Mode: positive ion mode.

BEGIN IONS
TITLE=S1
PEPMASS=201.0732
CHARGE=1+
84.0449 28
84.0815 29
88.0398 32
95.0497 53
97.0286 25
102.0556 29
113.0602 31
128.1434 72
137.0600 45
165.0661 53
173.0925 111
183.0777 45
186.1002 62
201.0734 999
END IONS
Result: Small ions: 84.0449 C4H6NO+. Commonly read as 84.0449 (glutamate or glutamine fragment), though other structures fit. No formula scored well. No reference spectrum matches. RT = 0.9 min

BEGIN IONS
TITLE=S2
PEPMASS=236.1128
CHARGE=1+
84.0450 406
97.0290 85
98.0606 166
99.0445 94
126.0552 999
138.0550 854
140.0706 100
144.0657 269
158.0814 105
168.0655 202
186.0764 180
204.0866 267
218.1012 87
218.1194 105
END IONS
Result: Likely Methyl 2-acetamido-2-deoxy-glucopyranoside, COC1OC(CO)C(O)C(O)C1NC(C)=O or a close isomer (C9H17NO6, [M+H]+). Likely class: Organooxygen compounds. (p = 0.76). RT = 0.9 min.
Peak formulas, by exact mass: m/z 84.0450 C4H6NO+; m/z 97.0290 C5H5O2+; m/z 98.0606 C5H8NO+; m/z 99.0445 C5H7O2+; m/z 126.0552 C6H8NO2+; m/z 138.0550 C7H8NO2+; m/z 140.0706 C7H10NO2+; m/z 144.0657 C6H10NO3+; m/z 158.0814 C7H12NO3+; m/z 168.0655 C8H10NO3+; m/z 186.0764 C8H12NO4+; m/z 204.0866 C8H14NO5+

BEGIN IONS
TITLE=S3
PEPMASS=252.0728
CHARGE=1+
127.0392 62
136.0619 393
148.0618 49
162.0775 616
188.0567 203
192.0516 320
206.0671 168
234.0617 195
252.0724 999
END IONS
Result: Likely 2-(9H-purin-6-ylamino)butanedioic acid, O=C(O)CC(Nc1ncnc2[nH]cnc12)C(=O)O (C9H9N5O4, [M+H]+). Likely class: Carboxylic acids and derivatives. (p = 0.70). RT = 0.9 min.
Candidates for C9H9N5O4 [M+H]+, with the chance of each: 70% 2-(9H-purin-6-ylamino)butanedioic acid, O=C(O)CC(Nc1ncnc2[nH]cnc12)C(=O)O; 30% something else
Peak formulas, by exact mass: m/z 127.0392 C6H7O3+; m/z 136.0619 C5H6N5+ protonated adenine; m/z 162.0775 C7H8N5+; m/z 188.0567 C8H6N5O+; m/z 192.0516 C7H6N5O2+ (*C(Nc1ncnc2[nH]cnc12)C(=O)O); m/z 206.0671 C8H8N5O2+; m/z 252.0724 C9H10N5O4+ precursor

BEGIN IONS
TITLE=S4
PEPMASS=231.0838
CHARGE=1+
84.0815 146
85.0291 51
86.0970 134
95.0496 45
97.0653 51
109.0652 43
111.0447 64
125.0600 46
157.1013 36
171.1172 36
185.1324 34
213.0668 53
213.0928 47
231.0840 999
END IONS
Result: Small ions: 171.1172 C13H15+, 157.1013 C12H13+, 95.0496 C6H7O+. No formula scored well. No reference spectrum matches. RT = 0.9 min

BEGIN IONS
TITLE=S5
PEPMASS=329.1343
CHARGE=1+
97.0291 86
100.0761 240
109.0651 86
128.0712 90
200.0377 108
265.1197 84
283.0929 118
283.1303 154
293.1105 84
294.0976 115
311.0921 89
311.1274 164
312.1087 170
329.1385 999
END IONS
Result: Losses from the precursor: NH3 to 312.1087, H2O + NH3 to 294.0976, CH2O2 to 283.1303, C2H6O to 283.0929. Small ions: 128.0712 C6H10NO2+, 109.0651 C7H9O+, 100.0761 C5H10NO+, 97.0291 C5H5O2+. No formula scored well. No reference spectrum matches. RT = 0.9 min

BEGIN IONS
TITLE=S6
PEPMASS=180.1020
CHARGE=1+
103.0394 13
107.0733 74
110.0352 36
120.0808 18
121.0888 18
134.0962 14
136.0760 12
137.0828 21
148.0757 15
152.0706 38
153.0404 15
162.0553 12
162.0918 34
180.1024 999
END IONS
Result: C10H14NO2+; most likely C10H13NO2 as [M+H]+. No structure assigned. (p = 0.87). RT = 1.0 min.
Peak formulas, by exact mass: m/z 107.0733 C7H9N+•; m/z 120.0808 C8H10N+; m/z 134.0962 C9H12N+; m/z 136.0760 C8H10NO+; m/z 148.0757 C9H10NO+; m/z 152.0706 C8H10NO2+; m/z 162.0918 C10H12NO+; m/z 180.1024 C10H14NO2+ precursor

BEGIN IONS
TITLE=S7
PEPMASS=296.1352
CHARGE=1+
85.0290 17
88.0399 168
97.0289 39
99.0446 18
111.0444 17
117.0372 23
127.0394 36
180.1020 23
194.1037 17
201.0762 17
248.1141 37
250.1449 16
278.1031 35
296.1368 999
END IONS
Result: Small ions: 99.0446 C5H7O2+, 88.0399 C3H6NO2+, 85.0290 C4H5O2+. No formula scored well. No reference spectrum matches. RT = 1.0 min

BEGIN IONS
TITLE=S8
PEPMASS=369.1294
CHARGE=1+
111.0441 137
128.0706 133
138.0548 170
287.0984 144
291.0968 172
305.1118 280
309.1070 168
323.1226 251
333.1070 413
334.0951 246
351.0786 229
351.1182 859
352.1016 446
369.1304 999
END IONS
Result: Composition C16H21N2O8+; not identified further. A better scan would help confirm this. RT = 1.0 min

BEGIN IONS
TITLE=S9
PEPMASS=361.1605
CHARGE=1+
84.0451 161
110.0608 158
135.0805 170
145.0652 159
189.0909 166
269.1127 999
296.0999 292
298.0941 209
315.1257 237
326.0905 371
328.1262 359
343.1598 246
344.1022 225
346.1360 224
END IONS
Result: Small ions: 135.0805 C9H11O+, 110.0608 C6H8NO+, 84.0451 C4H6NO+. Commonly read as 84.0451 (glutamate or glutamine fragment), though other structures fit. No formula scored well. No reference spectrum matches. RT = 1.0 min

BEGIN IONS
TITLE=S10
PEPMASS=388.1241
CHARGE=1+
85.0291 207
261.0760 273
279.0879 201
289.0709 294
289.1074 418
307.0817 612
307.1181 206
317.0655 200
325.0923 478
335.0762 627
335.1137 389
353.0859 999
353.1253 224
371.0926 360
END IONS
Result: C16H22NO10+; most likely C16H18O10 as [M+NH4]+. No structure assigned. (p = 0.92). RT = 1.0 min.
Peak formulas, by exact mass: m/z 85.0291 C4H5O2+; m/z 261.0760 C14H13O5+; m/z 279.0879 C14H15O6+; m/z 289.0709 C15H13O6+; m/z 307.0817 C15H15O7+; m/z 317.0655 C16H13O7+; m/z 325.0923 C15H17O8+; m/z 335.0762 C16H15O8+

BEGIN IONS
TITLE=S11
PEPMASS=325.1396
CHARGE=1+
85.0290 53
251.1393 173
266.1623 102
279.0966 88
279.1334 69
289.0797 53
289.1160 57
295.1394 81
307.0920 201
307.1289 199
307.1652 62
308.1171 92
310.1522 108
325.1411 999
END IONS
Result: Composition C15H21N2O6+; not identified further. A better scan would help confirm this. (p = 0.96). RT = 1.1 min.
Peak formulas, by exact mass: m/z 85.0290 C4H5O2+; m/z 251.1393 C13H19N2O3+; m/z 307.1289 C15H19N2O5+; m/z 325.1411 C15H21N2O6+ precursor

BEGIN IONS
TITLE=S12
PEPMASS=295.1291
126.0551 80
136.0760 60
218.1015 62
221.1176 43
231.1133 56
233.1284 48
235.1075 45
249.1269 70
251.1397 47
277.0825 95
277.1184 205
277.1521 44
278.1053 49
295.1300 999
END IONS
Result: C14H19N2O5+; most likely C14H18N2O5 as [M+H]+. No structure assigned. (p = 0.84). RT = 1.1 min.
Candidates for C14H18N2O5 [M+H]+, with the chance of each: 5% YHP dipeptide, NC(Cc1ccc(O)cc1)C(=O)N1CC(O)CC1C(=O)O; 5% CC(=O)N(C(=O)C(C)N)C(Cc1ccc(O)cc1)C(=O)O; 90% something else
Peak formulas, by exact mass: m/z 126.0551 C6H8NO2+; m/z 136.0760 C8H10NO+; m/z 221.1176 C13H17O3+; m/z 231.1133 C13H15N2O2+; m/z 233.1284 C13H17N2O2+; m/z 235.1075 C12H15N2O3+; m/z 251.1397 C13H19N2O3+; m/z 277.1184 C14H17N2O4+; m/z 295.1300 C14H19N2O5+ precursor

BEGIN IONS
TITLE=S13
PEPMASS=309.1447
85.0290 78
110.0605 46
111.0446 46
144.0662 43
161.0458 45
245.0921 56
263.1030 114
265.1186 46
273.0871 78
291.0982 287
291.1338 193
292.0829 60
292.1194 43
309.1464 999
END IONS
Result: Ion formula probably C15H21N2O5+. (p = 0.59). RT = 1.1 min.
Peak formulas, by exact mass: m/z 85.0290 C4H5O2+; m/z 110.0605 C6H8NO+; m/z 111.0446 C6H7O2+; m/z 144.0662 C6H10NO3+; m/z 161.0458 C6H9O5+; m/z 245.0921 C13H13N2O3+; m/z 263.1030 C13H15N2O4+; m/z 265.1186 C13H17N2O4+; m/z 291.1338 C15H19N2O4+; m/z 292.1194 C15H18NO5+; m/z 309.1464 C15H21N2O5+ precursor

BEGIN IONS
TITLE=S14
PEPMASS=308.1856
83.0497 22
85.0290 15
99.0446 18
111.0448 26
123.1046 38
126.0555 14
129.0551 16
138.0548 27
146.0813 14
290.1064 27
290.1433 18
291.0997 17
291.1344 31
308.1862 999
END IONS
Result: Ion formula probably C17H26NO4+. A better scan would help confirm this. (p = 0.80). RT = 1.2 min.
Peak formulas, by exact mass: m/z 83.0497 C5H7O+; m/z 85.0290 C4H5O2+; m/z 99.0446 C5H7O2+; m/z 111.0448 C6H7O2+; m/z 126.0555 C6H8NO2+; m/z 129.0551 C6H9O3+; m/z 138.0548 C7H8NO2+; m/z 146.0813 C6H12NO3+; m/z 308.1862 C17H26NO4+ precursor

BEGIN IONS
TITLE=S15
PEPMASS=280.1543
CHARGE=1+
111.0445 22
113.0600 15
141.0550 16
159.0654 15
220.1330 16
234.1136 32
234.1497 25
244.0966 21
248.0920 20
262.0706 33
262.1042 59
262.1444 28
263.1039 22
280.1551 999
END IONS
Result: Ion formula probably C15H22NO4+. (p = 0.90). RT = 1.3 min.
Peak formulas, by exact mass: m/z 111.0445 C6H7O2+; m/z 113.0600 C6H9O2+; m/z 141.0550 C7H9O3+; m/z 159.0654 C7H11O4+; m/z 220.1330 C13H18NO2+; m/z 234.1136 C13H16NO3+; m/z 234.1497 C14H20NO2+; m/z 262.1444 C15H20NO3+; m/z 280.1551 C15H22NO4+ precursor

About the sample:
Source given for the study: environmental samples
Instrument: Q Exactive
Preparation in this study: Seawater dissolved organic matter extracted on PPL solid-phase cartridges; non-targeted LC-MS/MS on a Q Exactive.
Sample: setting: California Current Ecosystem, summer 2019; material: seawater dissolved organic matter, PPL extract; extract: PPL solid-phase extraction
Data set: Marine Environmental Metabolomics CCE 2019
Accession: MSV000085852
